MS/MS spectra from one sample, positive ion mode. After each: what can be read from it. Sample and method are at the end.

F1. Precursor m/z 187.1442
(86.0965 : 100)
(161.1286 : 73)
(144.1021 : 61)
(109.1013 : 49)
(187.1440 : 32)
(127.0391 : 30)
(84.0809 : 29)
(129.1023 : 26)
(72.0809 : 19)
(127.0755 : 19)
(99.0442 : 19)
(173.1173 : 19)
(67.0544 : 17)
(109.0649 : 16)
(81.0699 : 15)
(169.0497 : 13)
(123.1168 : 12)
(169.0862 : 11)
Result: C9H19N2O2+; most likely C9H18N2O2 as [M+H]+. No structure assigned. Estimated probability 0.87. Retention 7.0 min.
Fragment ions: 187.1440: precursor | 161.1286: C7H17N2O2+ (C2H2 lost) | 144.1021: C7H14NO2+ (C2H5N lost) | 129.1023: C6H13N2O+ (C3H6O lost) | 127.0755: C7H11O2+ (C2H8N2 lost) | 109.1013: C8H13+ (CH6N2O2 lost) | 109.0649: C7H9O+ (C2H10N2O lost) | 99.0442: C5H7O2+ (C4H12N2 lost) | 86.0965: C5H12N+ (C4H7NO2 lost) | 84.0809: C5H10N+ (C4H9NO2 lost) | 81.0699: C6H9+ (C3H10N2O2 lost) | 72.0809: C4H10N+ (C5H9NO2 lost) | 67.0544: C5H7+ (C4H12N2O2 lost)

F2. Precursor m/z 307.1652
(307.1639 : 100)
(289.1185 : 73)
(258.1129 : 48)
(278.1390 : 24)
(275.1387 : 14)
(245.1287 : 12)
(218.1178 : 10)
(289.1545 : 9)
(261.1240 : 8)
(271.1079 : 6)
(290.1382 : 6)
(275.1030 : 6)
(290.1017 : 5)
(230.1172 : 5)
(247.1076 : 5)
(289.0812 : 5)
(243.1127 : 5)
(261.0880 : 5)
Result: Ion formula probably C16H23N2O4+. The call may need more than this one scan. Estimated probability 0.75. Retention 7.1 min.
Fragment ions: 307.1639: precursor | 290.1382: C16H20NO4+ (NH3 lost) | 289.1545: C16H21N2O3+ (H2O lost) | 278.1390: C15H20NO4+ (CH3N lost) | 275.1387: C15H19N2O3+ (CH4O lost) | 261.1240: C14H17N2O3+ (C2H6O lost) | 258.1129: C15H16NO3+ (CH7NO lost) | 247.1076: C13H15N2O3+ (C3H8O lost) | 245.1287: C14H17N2O2+ (C2H6O2 lost) | 243.1127: C14H15N2O2+ (C2H8O2 lost) | 230.1172: C14H16NO2+ (C2H7NO2 lost) | 218.1178: C13H16NO2+ (C3H7NO2 lost)
Ranked candidates for C16H22N2O4 [M+H]+: COC(=O)C(CCC(=O)NCCc1ccccc1)NC(C)=O (in silico) 0.13 | none of these 0.87

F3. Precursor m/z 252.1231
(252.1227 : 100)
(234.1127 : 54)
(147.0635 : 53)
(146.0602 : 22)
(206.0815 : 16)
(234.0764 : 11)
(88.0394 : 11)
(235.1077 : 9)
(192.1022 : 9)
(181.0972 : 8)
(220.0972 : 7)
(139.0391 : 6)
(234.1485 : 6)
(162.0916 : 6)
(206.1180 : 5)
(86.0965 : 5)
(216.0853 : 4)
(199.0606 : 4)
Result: C13H18NO4+; most likely C13H17NO4 as [M+H]+. No structure assigned. Estimated probability 0.88. Retention 7.1 min.
Fragment ions: 252.1227: precursor | 234.1127: C13H16NO3+ (H2O lost) | 220.0972: C12H14NO3+ (CH4O lost) | 206.1180: C12H16NO2+ (CH2O2 lost) | 206.0815: C11H12NO3+ (C2H6O lost) | 192.1022: C11H14NO2+ (C2H4O2 lost) | 162.0916: C10H12NO+ (C3H6O3 lost) | 146.0602: C9H8NO+ (C4H10O3 lost) | 139.0391: C7H7O3+ (C6H11NO lost) | 88.0394: C3H6NO2+ (C10H12O2 lost) | 86.0965: C5H12N+ (C8H6O4 lost)

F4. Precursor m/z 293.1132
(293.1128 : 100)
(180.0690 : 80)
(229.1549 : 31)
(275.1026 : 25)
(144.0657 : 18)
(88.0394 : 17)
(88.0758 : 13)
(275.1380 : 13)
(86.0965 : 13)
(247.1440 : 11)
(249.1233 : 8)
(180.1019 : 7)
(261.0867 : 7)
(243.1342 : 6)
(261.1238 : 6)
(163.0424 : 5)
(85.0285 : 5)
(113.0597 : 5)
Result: Ion formula probably C14H17N2O5+. Estimated probability 0.72. Retention 7.1 min.
Fragment ions: 293.1128: precursor | 275.1026: C14H15N2O4+ (H2O lost) | 261.0867: C13H13N2O4+ (CH4O lost) | 249.1233: C13H17N2O3+ (CO2 lost) | 180.1019: C10H14NO2+ (C4H3NO3 lost) | 180.0690: C12H8N2+• | 144.0657: C6H10NO3+ (C8H7NO2 lost) | 113.0597: C6H9O2+ (C8H8N2O3 lost) | 88.0758: C4H10NO+ | 88.0394: C3H6NO2+ | 86.0965: C5H12N+ | 85.0285: C4H5O2+

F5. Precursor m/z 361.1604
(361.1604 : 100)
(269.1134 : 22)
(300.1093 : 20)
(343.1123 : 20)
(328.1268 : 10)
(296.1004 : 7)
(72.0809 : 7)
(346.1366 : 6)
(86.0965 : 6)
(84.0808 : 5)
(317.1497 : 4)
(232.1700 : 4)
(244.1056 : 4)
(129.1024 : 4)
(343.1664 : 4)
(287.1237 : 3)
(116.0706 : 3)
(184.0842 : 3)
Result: Fragments with one fitting formula: 129.1024 C6H13N2O+, 116.0706 C5H10NO2+, 86.0965 C5H12N+, 84.0808 C5H10N+, 72.0809 C4H10N+. Commonly read as 86.0965 (leucine or isoleucine immonium), 84.0808 (lysine or pipecolate immonium), though other structures fit. No confident formula. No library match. Retention 7.1 min.

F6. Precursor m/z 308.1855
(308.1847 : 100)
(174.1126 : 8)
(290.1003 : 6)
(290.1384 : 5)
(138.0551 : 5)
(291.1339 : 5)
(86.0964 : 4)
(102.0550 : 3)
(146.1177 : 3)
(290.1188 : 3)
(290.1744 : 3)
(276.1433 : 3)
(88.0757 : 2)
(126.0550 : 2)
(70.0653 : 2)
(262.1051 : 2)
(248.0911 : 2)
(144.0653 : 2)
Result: Ion formula probably C17H26NO4+. The call may need more than this one scan. Estimated probability 0.61. Retention 7.2 min.
Fragment ions: 308.1847: precursor | 290.1744: C17H24NO3+ (H2O lost) | 174.1126: C8H16NO3+ (C9H10O lost)

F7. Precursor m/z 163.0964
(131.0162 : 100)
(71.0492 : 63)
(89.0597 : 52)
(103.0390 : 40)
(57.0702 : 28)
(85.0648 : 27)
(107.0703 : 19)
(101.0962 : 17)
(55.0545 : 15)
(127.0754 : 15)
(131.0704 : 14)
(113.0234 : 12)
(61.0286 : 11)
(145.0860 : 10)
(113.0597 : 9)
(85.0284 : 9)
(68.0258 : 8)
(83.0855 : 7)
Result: C7H15O4+; most likely C7H14O4 as [M+H]+. No structure assigned. Estimated probability 0.97. Retention 7.2 min.
Fragment ions: 145.0860: C7H13O3+ (H2O lost) | 131.0704: C6H11O3+ (CH4O lost) | 127.0754: C7H11O2+ (2 H2O lost) | 113.0597: C6H9O2+ (CH6O2 lost) | 107.0703: C4H11O3+ (C3H4O lost) | 103.0390: C4H7O3+ (C3H8O lost) | 101.0962: C6H13O+ (CH2O3 lost) | 89.0597: C4H9O2+ (C3H6O2 lost) | 85.0648: C5H9O+ (C2H6O3 lost) | 85.0284: C4H5O2+ (C3H10O2 lost) | 83.0855: C6H11+ (CH4O4 lost) | 71.0492: C4H7O+ (C3H8O3 lost) | 61.0286: C2H5O2+ (C5H10O2 lost) | 57.0702: C4H9+ (C3H6O4 lost) | 55.0545: C4H7+ (C3H8O4 lost)

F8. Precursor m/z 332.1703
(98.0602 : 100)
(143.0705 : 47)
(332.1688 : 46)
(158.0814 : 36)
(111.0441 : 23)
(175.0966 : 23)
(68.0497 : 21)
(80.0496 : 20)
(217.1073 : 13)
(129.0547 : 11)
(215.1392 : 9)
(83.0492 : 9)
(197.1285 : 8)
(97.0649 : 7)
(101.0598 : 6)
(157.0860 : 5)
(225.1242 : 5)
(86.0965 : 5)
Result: C15H26NO7+; most likely C15H25NO7 as [M+H]+. No structure assigned. Estimated probability 0.80. Retention 7.2 min.
Fragment ions: 332.1688: precursor | 217.1073: C10H17O5+ (C5H9NO2 lost) | 175.0966: C8H15O4+ (C7H11NO3 lost) | 158.0814: C7H12NO3+ (C8H14O4 lost) | 157.0860: C8H13O3+ (C7H13NO4 lost) | 143.0705: C7H11O3+ (C8H15NO4 lost) | 129.0547: C6H9O3+ | 111.0441: C6H7O2+ | 101.0598: C5H9O2+ | 98.0602: C5H8NO+ | 97.0649: C6H9O+ | 86.0965: C5H12N+ | 83.0492: C5H7O+ | 80.0496: C5H6N+ | 68.0497: C4H6N+

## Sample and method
Listed for the study as a whole: Synechococcus, environmental samples
Acquired on: Q Exactive HF
Preparation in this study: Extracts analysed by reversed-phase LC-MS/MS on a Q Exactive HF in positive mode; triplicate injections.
Method: positive mode LC-MS/MS, Q Exactive HF
Dataset: DOM Interlab-LCMS 2021 - Lab24
